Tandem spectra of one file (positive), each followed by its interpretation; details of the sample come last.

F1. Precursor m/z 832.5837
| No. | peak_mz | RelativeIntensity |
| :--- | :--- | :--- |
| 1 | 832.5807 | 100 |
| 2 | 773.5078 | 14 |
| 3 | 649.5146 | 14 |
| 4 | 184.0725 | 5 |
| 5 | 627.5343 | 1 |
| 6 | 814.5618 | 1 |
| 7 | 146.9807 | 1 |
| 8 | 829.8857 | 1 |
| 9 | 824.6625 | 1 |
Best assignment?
Likely formula C46H84NO8P ([M+Na]+, ion C46H84NNaO8P+). Class: Glycerophospholipids. (p = 0.80). It comes off at 503 s.
Peak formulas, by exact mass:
- 146.9807 C2H5NaO4P+
- 773.5078 C43H75NaO8P+
- 832.5807 precursor

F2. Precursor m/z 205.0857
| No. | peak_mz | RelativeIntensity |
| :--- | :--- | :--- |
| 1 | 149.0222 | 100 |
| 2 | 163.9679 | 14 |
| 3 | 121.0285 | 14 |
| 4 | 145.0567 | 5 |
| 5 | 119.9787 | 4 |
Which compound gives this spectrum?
[M+H-H2O]+ of C12H14O4; probably Monobutyl phthalate, CCCCOC(=O)c1ccccc1C(=O)O or a near isomer. Class: Benzene and substituted derivatives. (p = 0.83). It comes off at 504 s.
Peak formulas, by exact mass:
- 121.0285 C7H5O2+
- 149.0222 C8H5O3+
Structure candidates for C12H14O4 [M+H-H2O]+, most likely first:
- Monobutyl phthalate, CCCCOC(=O)c1ccccc1C(=O)O 0.39
- something else 0.61

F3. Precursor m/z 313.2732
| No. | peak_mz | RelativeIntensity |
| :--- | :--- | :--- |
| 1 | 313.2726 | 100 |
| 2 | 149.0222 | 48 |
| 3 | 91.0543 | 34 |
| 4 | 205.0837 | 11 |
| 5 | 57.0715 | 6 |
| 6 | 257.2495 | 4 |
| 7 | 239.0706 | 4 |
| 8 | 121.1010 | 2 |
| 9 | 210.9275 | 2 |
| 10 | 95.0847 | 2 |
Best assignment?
Composition C19H37O3+; not identified further. Possibly formed in the source. It comes off at 504 s.

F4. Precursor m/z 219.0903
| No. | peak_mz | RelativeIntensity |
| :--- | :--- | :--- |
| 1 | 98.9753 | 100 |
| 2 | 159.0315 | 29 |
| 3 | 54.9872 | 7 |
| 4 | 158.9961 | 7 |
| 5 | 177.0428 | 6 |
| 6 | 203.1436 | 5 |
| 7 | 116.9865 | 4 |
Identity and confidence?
Reads as metal adduct ion. (p = 0.71). It comes off at 509 s.

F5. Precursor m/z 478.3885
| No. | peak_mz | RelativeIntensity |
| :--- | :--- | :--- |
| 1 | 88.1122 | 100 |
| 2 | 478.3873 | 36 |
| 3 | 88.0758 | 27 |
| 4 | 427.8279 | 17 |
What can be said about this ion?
Best ion formula, uncertain: C29H52NO4+. (p = 0.87). It comes off at 518 s.
Peak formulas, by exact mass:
- 88.0758 C4H10NO+
- 88.1122 C5H14N+
- 478.3873 precursor

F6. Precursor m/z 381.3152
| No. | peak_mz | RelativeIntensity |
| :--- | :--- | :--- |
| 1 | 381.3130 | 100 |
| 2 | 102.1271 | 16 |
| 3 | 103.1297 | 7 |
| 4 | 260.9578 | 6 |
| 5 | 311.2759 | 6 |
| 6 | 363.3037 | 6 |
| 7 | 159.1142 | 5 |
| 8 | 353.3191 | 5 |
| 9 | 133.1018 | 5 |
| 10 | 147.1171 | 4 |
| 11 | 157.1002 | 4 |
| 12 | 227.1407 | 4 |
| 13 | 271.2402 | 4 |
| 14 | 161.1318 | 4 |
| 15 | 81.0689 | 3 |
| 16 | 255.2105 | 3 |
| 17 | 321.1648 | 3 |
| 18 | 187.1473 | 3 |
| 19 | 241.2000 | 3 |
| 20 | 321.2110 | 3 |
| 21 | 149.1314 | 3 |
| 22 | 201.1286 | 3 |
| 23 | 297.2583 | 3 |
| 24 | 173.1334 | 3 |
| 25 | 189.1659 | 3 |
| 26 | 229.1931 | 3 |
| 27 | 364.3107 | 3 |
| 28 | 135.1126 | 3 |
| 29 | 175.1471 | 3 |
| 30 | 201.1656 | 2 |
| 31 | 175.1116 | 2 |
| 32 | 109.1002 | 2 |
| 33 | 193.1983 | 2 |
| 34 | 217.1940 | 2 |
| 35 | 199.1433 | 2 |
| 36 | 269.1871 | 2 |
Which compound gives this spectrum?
Best ion formula, uncertain: C27H41O+. It comes off at 541 s.

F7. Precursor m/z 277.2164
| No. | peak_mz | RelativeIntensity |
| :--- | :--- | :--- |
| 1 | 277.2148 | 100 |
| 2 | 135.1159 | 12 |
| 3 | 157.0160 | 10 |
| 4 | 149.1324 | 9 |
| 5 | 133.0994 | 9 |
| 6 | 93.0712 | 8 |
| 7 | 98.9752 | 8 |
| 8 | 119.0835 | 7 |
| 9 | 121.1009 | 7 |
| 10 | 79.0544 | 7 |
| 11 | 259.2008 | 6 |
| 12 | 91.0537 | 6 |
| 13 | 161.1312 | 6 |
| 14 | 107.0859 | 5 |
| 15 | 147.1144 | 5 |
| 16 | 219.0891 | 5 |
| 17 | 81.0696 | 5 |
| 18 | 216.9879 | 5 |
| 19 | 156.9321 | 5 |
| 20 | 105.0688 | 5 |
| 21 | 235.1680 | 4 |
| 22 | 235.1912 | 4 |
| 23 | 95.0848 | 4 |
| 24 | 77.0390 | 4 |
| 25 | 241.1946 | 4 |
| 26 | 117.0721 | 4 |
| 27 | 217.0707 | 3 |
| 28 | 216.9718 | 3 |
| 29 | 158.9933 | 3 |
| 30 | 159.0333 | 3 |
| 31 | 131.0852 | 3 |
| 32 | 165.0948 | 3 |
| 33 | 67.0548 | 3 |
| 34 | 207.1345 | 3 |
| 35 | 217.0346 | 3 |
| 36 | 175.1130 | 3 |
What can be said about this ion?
Composition C18H29O2+; not identified further. It comes off at 545 s.

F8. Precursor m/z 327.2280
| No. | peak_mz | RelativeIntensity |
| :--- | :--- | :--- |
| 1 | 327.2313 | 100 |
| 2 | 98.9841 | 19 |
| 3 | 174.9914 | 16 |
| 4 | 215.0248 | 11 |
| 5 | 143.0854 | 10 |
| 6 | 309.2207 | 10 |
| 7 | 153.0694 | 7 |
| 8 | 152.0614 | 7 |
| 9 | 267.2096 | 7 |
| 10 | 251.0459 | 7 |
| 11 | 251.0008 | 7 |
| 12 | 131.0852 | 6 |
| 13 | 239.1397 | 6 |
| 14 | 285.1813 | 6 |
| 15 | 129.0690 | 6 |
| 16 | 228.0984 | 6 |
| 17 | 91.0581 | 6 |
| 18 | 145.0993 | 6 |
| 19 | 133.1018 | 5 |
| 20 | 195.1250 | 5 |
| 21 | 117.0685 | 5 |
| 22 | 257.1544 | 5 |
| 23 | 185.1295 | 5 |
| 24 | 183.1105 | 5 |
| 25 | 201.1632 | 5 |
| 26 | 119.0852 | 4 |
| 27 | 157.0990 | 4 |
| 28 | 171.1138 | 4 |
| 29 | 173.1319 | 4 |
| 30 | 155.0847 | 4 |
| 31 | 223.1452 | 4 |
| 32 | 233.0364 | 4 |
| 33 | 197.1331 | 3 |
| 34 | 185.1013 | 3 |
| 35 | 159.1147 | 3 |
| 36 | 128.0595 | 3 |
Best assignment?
Best ion formula, uncertain: C20H32NaO2+. It comes off at 548 s.

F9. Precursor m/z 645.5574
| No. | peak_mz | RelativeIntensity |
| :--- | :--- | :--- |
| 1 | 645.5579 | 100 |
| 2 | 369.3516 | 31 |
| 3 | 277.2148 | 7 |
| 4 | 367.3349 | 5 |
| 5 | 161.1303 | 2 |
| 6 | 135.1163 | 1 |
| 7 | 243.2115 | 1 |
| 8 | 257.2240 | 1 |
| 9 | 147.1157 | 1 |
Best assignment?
A weak lead: CE 18:4, C45H72O2, [M+H]+. (p = 0.58). It comes off at 548 s.
Peak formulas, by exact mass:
- 135.1163 C10H15+
- 147.1157 C11H15+
- 243.2115 C18H27+
- 277.2148 C18H29O2+
- 367.3349 C27H43+
- 369.3516 C27H45+
- 645.5579 precursor

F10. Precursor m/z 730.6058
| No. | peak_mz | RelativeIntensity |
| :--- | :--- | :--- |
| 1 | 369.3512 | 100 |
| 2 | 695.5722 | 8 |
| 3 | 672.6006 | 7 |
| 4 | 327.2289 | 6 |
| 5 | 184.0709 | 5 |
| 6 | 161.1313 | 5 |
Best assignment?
Likely the lipid CE 22:6;O (C49H76O3, [M+NH4]+). (p = 0.79). It comes off at 548 s.
Peak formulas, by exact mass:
- 161.1313 C12H17+
- 369.3512 C27H45+
- 695.5722 C49H75O2+

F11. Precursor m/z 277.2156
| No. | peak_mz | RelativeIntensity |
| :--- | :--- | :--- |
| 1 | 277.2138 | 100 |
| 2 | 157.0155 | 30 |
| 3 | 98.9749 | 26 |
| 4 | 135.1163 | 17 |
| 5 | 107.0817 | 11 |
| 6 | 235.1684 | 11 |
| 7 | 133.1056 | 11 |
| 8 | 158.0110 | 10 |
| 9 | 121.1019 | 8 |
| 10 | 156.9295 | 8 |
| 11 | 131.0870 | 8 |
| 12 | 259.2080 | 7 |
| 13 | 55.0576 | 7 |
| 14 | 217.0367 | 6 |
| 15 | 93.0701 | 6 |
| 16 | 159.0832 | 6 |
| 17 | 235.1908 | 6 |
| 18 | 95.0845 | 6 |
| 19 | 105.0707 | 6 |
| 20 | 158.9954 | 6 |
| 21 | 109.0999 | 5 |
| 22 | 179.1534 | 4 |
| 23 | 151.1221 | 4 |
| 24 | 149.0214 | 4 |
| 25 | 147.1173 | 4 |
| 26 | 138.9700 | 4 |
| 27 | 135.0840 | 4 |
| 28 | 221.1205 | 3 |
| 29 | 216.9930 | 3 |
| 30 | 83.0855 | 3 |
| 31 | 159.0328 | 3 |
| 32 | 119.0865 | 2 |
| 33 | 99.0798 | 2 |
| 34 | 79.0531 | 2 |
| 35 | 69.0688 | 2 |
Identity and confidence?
Composition C18H29O2+; not identified further. It comes off at 568 s.

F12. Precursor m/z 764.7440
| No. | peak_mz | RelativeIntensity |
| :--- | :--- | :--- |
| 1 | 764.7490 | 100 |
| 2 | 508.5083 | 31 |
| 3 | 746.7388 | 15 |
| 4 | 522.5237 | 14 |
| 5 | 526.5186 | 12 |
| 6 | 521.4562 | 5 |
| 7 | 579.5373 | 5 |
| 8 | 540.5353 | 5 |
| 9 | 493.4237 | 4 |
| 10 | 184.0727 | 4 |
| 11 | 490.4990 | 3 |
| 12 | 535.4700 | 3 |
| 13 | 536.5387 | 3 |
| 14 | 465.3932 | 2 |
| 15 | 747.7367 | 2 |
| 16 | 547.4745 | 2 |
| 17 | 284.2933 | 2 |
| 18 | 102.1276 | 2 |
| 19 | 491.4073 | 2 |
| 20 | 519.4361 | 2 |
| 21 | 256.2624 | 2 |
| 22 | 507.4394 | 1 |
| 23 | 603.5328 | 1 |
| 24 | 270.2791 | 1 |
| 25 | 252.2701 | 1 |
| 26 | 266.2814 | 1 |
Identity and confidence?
Best ion formula, uncertain: C49H98NO4+. (p = 0.54). It comes off at 575 s.
Peak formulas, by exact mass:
- 102.1276 C6H16N+
- 256.2624 C16H34NO+
- 270.2791 C17H36NO+
- 284.2933 C18H38NO+
- 490.4990 C33H64NO+
- 508.5083 C33H66NO2+
- 522.5237 C34H68NO2+
- 526.5186 C33H68NO3+
- 536.5387 C35H70NO2+
- 540.5353 C34H70NO3+
- 579.5373 C37H71O4+
- 746.7388 C49H96NO3+
- 764.7490 precursor

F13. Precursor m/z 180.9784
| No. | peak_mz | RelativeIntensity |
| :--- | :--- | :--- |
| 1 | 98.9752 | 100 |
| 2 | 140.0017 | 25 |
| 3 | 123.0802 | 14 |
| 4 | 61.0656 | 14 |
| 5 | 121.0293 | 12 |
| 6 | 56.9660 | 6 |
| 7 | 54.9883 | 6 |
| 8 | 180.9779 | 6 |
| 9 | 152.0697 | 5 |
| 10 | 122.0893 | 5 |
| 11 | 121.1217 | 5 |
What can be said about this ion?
Reads as inorganic or metal-containing ion. This scan alone may not settle the call. (p = 0.78). It comes off at 581 s.

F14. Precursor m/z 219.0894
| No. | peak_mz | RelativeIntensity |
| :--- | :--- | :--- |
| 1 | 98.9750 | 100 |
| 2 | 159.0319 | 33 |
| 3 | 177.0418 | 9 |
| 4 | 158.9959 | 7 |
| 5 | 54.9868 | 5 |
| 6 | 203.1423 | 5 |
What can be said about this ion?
Reads as metal adduct ion. (p = 0.71). It comes off at 581 s.

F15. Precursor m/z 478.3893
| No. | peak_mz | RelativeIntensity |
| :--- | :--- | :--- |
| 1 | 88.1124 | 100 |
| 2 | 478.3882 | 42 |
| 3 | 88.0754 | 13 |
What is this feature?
Best ion formula, uncertain: C29H52NO4+. Class: Steroids and steroid derivatives. (p = 0.63). It comes off at 582 s.
Peak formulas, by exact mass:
- 88.0754 C4H10NO+
- 88.1124 C5H14N+
- 478.3882 precursor

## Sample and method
Source: Ovis aries
Dose: none
Treatment: untreated control
Material: plasma
Study: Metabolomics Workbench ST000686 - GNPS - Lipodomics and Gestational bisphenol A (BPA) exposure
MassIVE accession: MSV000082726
